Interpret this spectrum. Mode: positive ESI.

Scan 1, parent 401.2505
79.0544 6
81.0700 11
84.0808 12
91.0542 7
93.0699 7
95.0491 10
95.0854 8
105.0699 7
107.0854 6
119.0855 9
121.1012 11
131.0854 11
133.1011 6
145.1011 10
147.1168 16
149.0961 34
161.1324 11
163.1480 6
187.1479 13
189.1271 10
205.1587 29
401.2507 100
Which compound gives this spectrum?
By mass alone: 163.1480 C12H19+, 161.1324 C12H17+, 149.0961 C10H13O+, 147.1168 C11H15+, 145.1011 C11H13+, 131.0854 C10H11+, 121.1012 C9H13+, 119.0855 C9H11+, 107.0854 C8H11+, 105.0699 C8H9+, 95.0854 C7H11+, 95.0491 C6H7O+, 93.0699 C7H9+, 91.0542 C7H7+, 84.0808 C5H10N+, 81.0700 C6H9+, 79.0544 C6H7+. Possible markers: 91.0542 (benzyl or tropylium), 84.0808 (lysine or pipecolate immonium). No formula scored well. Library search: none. It comes off at 329 s.

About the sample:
Species: Homo sapiens
Instrument: Q Exactive
Study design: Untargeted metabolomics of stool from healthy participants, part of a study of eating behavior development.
Run details: extract: ethanol-water (9:1); material: stool; method: C18 RP-UHPLC, Q Exactive, positive mode; clinical group: healthy
Study: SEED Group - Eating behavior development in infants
Tags: Metabolomics
MassIVE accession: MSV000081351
